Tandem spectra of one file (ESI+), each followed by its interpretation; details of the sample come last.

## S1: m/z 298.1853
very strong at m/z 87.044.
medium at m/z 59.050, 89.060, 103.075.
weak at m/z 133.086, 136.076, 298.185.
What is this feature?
Likely formula C12H24O7 ([M+NH4]+, ion C12H28NO7+). (p = 0.85). Eluted at 2.5 min.
Assigned peaks: 298.185: C12H28NO7+ (precursor); 133.086: C6H13O3+; 103.075: C5H11O2+; 89.060: C4H9O2+; 87.044: C4H7O2+; 59.050: C3H7O+
Possible structures for C12H24O7 [M+NH4]+ (probability): COCCOCCOCCOCCOCC(=O)OC: 0.12; COCCOCCOCCOCC(=O)OCCOC (in silico): 0.09; something else: 0.79

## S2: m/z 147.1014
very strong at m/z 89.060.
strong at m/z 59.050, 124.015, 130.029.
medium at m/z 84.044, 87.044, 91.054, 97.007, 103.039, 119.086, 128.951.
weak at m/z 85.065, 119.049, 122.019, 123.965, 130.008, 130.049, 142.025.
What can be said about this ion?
Likely formula C7H14O3 ([M+H]+, ion C7H15O3+). Eluted at 2.5 min.

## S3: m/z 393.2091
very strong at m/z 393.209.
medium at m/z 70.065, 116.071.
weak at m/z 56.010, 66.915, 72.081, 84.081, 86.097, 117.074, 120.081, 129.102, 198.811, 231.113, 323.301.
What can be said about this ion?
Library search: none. Candidate ion formulas, none certain: C14H29N6O7+ 0.57. If right, neutral C14H28N6O7, [M+H]+. Under C14H29N6O7+: fragment formulas: 129.102 C6H13N2O+, 120.081 C8H10N+, 116.071 C5H10NO2+, 86.097 C5H12N+, 84.081 C5H10N+, 72.081 C4H10N+, 70.065 C4H8N+. Eluted at 2.5 min.

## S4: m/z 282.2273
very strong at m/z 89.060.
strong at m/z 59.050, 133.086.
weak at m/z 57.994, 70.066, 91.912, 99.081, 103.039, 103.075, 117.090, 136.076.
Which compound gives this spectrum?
Likely formula C13H28O5 ([M+NH4]+, ion C13H32NO5+). (p = 0.80). Eluted at 2.5 min.
Assigned peaks: 133.086: C6H13O3+; 103.075: C5H11O2+; 103.039: C4H7O3+; 99.081: C6H11O+; 89.060: C4H9O2+; 59.050: C3H7O+

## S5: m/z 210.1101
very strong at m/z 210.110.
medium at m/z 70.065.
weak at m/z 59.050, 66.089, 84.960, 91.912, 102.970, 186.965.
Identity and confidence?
Best ion formula, uncertain: C9H17NNaO3+. This ion alone may not settle the call. Eluted at 2.6 min.

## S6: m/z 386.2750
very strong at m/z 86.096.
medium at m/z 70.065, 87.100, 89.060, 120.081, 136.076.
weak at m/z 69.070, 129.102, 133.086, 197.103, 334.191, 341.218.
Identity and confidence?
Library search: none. No formula scored well. Small ions: 136.076 C8H10NO+, 133.086 C6H13O3+, 120.081 C8H10N+, 89.060 C4H9O2+, 86.096 C5H12N+, 70.065 C4H8N+, 69.070 C5H9+. Commonly read as 136.076 (tyrosine immonium), 89.060 (polyethylene glycol unit), 86.096 (leucine or isoleucine immonium), though other structures fit. Eluted at 2.6 min.

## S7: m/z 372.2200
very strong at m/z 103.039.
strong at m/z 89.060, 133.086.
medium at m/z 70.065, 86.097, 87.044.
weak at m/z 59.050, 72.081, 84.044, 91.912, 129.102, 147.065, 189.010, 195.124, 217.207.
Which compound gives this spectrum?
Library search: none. Candidate ion formulas, none certain: C19H34NO4S+ 0.89. If right, neutral C19H33NO4S, [M+H]+. Under C19H34NO4S+: fragments: 147.065 C6H11O4+, 103.039 C4H7O3+, 87.044 C4H7O2+, 86.097 C5H12N+, 84.044 C4H6NO+, 72.081 C4H10N+, 70.065 C4H8N+, 59.050 C3H7O+. Eluted at 2.6 min.

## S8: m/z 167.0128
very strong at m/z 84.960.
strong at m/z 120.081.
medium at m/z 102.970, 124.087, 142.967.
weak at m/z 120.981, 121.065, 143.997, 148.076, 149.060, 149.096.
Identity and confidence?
Reads as calcium adduct ion (CaC5H7N2O2+). A better scan would help confirm this. (p = 0.84). Eluted at 2.6 min.

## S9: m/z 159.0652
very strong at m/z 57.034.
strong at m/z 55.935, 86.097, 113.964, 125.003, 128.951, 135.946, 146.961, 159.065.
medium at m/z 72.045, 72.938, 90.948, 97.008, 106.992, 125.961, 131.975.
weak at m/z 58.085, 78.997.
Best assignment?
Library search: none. No formula scored well. Small ions: 57.034 C3H5O+. Eluted at 2.6 min.

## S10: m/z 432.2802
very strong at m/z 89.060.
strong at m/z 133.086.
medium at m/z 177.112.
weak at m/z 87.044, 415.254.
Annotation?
[M+NH4]+ of C18H38O10, probably Nonaethylene glycol, OCCOCCOCCOCCOCCOCCOCCOCCOCCO. Class: Organooxygen compounds. (p = 0.88). Eluted at 2.6 min.
Assigned peaks: 415.254: C18H39O10+; 177.112: C8H17O4+ (*CCOCCOCCOCCO); 133.086: C6H13O3+ (*CCOCCOCCO); 89.060: C4H9O2+ (*CCOCCO); 87.044: C4H7O2+
Possible structures for C18H38O10 [M+NH4]+ (probability): Nonaethylene glycol, OCCOCCOCCOCCOCCOCCOCCOCCOCCO: 0.88; something else: 0.12

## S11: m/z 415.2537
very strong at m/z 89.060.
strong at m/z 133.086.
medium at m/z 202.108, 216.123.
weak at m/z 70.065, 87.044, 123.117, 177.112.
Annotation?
[M+H]+ of C18H38O10, probably Nonaethylene glycol, OCCOCCOCCOCCOCCOCCOCCOCCOCCO. (p = 0.73). Eluted at 2.7 min.
Assigned peaks: 177.112: C8H17O4+ (*CCOCCOCCOCCO); 133.086: C6H13O3+ (*CCOCCOCCO); 123.117: C9H15+; 89.060: C4H9O2+ (*CCOCCO); 87.044: C4H7O2+
Possible structures for C18H38O10 [M+H]+ (probability): Nonaethylene glycol, OCCOCCOCCOCCOCCOCCOCCOCCOCCO: 0.73; something else: 0.27

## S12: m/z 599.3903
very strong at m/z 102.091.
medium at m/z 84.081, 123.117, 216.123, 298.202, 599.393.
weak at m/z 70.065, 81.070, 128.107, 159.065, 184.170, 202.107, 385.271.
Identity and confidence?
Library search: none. Candidate ion formulas, none certain: C31H55N2O9+ 0.39. Small ions: 159.065 C7H11O4+, 128.107 C7H14NO+, 123.117 C9H15+, 102.091 C5H12NO+, 84.081 C5H10N+, 81.070 C6H9+, 70.065 C4H8N+. Commonly read as 84.081 (lysine or pipecolate immonium), though other structures fit. Eluted at 2.7 min.

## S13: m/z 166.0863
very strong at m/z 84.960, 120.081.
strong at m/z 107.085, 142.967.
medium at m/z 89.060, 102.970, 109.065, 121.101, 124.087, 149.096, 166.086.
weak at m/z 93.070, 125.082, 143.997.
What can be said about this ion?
Tentatively Phenylalanine, NC(Cc1ccccc1)C(=O)O or a related isomer (C9H11NO2, [M+H]+). Eluted at 2.7 min.

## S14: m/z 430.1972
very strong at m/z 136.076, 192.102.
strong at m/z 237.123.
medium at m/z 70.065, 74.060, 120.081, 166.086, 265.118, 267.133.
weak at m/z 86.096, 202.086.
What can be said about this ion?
Likely Tyr-Thr-Phe, CC(O)C(NC(=O)C(N)Cc1ccc(O)cc1)C(=O)NC(Cc1ccccc1)C(=O)O or a close isomer (C22H27N3O6, [M+H]+). Class: Carboxylic acids and derivatives. (p = 0.76). Eluted at 2.7 min.
Assigned peaks: 267.133: C13H19N2O4+; 265.118: C13H17N2O4+; 237.123: C12H17N2O3+; 202.086: C12H12NO2+; 192.102: C11H14NO2+; 166.086: C9H12NO2+; 136.076: C8H10NO+; 120.081: C8H10N+; 86.096: C5H12N+; 74.060: C3H8NO+; 70.065: C4H8N+
Possible structures for C22H27N3O6 [M+H]+ (probability): Tyr-Thr-Phe, CC(O)C(NC(=O)C(N)Cc1ccc(O)cc1)C(=O)NC(Cc1ccccc1)C(=O)O: 0.76; something else: 0.24

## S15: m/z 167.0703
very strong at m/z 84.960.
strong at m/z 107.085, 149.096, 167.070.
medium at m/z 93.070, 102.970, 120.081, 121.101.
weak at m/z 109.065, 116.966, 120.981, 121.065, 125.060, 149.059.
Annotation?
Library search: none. No formula scored well. Losses from the precursor: C2H2O3 to 93.070. Small ions: 109.065 C7H9O+, 107.085 C8H11+, 93.070 C7H9+. Eluted at 2.7 min.

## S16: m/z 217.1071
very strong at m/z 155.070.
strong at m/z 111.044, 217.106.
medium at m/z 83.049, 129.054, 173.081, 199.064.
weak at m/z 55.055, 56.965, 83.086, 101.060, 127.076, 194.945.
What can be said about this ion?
[M+H]+ of C10H16O5; best candidate, uncertain: Lactone G (AA-DEG), O=C1CCCCC(=O)OCCOCCO1. (p = 0.61). Eluted at 2.8 min.
Assigned peaks: 217.106: C10H17O5+ (precursor); 173.081: C8H13O4+; 155.070: C8H11O3+; 129.054: C6H9O3+; 127.076: C7H11O2+; 111.044: C6H7O2+; 101.060: C5H9O2+; 83.086: C6H11+; 83.049: C5H7O+; 55.055: C4H7+
Possible structures for C10H16O5 [M+H]+ (probability): Lactone G (AA-DEG), O=C1CCCCC(=O)OCCOCCO1: 0.61; something else: 0.39

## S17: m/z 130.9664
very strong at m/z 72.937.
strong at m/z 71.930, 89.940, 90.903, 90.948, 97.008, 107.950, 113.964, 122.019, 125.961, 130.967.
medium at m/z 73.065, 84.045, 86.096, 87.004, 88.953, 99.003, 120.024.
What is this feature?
Reads as iron adduct ion (FeC2H5NO2+). (p = 0.97). Eluted at 2.8 min.

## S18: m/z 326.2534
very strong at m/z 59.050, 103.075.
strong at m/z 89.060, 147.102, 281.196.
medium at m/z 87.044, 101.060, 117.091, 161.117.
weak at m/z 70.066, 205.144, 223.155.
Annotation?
Best ion formula, uncertain: C15H36NO6+. (p = 0.62). Eluted at 2.8 min.
Assigned peaks: 281.196: C13H29O6+; 223.155: C10H23O5+; 161.117: C8H17O3+; 147.102: C7H15O3+; 117.091: C6H13O2+; 103.075: C5H11O2+; 101.060: C5H9O2+; 89.060: C4H9O2+; 87.044: C4H7O2+; 59.050: C3H7O+

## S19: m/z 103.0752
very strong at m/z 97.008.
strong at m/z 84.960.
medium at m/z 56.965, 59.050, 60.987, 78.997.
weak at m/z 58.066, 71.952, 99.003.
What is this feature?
Ion formula C5H11O2+; adduct and structure open. Some main peaks are unassigned, so the spectrum may be mixed. Eluted at 2.8 min.

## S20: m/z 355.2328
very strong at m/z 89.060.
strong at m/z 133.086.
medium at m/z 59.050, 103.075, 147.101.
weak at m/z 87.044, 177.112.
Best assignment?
Tentatively COCCOCCOCCOCCOCCOCCOCCCO or a related isomer (C16H34O8, [M+H]+). Class: Organooxygen compounds. (p = 0.51). Eluted at 2.8 min.
Assigned peaks: 177.112: C8H17O4+; 147.101: C7H15O3+; 133.086: C6H13O3+; 103.075: C5H11O2+; 89.060: C4H9O2+; 87.044: C4H7O2+; 59.050: C3H7O+
Possible structures for C16H34O8 [M+H]+ (probability): COCCOCCOCCOCCOCCOCCOCCOC: 0.23; COCCOCCOCCOCCOCCOCCOCCCO: 0.05; something else: 0.72

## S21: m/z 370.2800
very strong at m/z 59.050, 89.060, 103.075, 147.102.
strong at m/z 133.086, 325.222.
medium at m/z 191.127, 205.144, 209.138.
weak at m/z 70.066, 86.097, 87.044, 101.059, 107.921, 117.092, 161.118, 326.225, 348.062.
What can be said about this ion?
Best ion formula, uncertain: C17H40NO7+. (p = 0.64). Eluted at 2.9 min.
Assigned peaks: 325.222: C15H33O7+; 209.138: C9H21O5+; 191.127: C9H19O4+; 161.118: C8H17O3+; 147.102: C7H15O3+; 133.086: C6H13O3+; 117.092: C6H13O2+; 103.075: C5H11O2+; 101.059: C5H9O2+; 89.060: C4H9O2+; 87.044: C4H7O2+; 59.050: C3H7O+
Possible structures for C17H36O7 [M+NH4]+ (probability): CCCCOCCOCCOCCOCCOCCOCCOC: 0.19; COCCOCCOCCOCCOCCOCCOC(C)(C)C: 0.03; something else: 0.78

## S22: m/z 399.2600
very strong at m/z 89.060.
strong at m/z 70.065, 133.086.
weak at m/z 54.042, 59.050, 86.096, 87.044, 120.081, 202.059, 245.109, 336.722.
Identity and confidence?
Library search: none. Candidate ion formulas, none certain: C19H35N4O5+ 0.72. If right, neutral C19H34N4O5, [M+H]+. Under C19H35N4O5+: fragments: 120.081 C8H10N+, 87.044 C4H7O2+, 86.096 C5H12N+, 70.065 C4H8N+, 59.050 C3H7O+. Eluted at 3.0 min.

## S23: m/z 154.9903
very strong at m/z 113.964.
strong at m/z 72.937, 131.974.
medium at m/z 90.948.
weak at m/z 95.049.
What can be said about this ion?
Likely inorganic or metal-containing ion. (p = 0.80). Eluted at 3.0 min.

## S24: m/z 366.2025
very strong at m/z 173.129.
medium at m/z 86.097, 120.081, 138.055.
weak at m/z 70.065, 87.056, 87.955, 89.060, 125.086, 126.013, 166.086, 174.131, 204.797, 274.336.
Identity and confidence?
Tentatively Leu-Ser-Phe, CC(C)CC(N)C(=O)NC(CO)C(=O)NC(Cc1ccccc1)C(=O)O or a related isomer (C18H27N3O5, [M+H]+). Class: Polypeptides. (p = 0.52). Eluted at 3.0 min.
Assigned peaks: 173.129: C8H17N2O2+; 166.086: C9H12NO2+; 138.055: C7H8NO2+; 120.081: C8H10N+; 87.056: C3H7N2O+; 86.097: C5H12N+; 70.065: C4H8N+
Possible structures for C18H27N3O5 [M+H]+ (probability): Ser-Ile-Phe, CCC(C)C(NC(=O)C(N)CO)C(=O)NC(Cc1ccccc1)C(=O)O: 0.06; Ser-Leu-Phe, CC(C)CC(NC(=O)C(N)CO)C(=O)NC(Cc1ccccc1)C(=O)O: 0.05; Leu-Ser-Phe, CC(C)CC(N)C(=O)NC(CO)C(=O)NC(Cc1ccccc1)C(=O)O: 0.05; something else: 0.84

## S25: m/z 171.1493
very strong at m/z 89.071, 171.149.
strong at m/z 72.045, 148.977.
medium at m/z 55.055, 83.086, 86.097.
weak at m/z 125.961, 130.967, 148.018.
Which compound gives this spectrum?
Likely formula C9H18N2O ([M+H]+, ion C9H19N2O+). (p = 0.88). Eluted at 3.0 min.
Assigned peaks: 171.149: C9H19N2O+ (precursor); 89.071: C3H9N2O+; 86.097: C5H12N+; 83.086: C6H11+; 72.045: C3H6NO+; 55.055: C4H7+
Possible structures for C9H18N2O [M+H]+ (probability): 3-Cyclohexyl-1,1-dimethylurea, CN(C)C(=O)NC1CCCCC1: 0.14; something else: 0.86

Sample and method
Source: Homo sapiens
Mass spectrometer: Q Exactive
Material: saliva
Extract: 80% methanol
Time: 12:00 h
Study: SEED - Saliva Dataset
Repository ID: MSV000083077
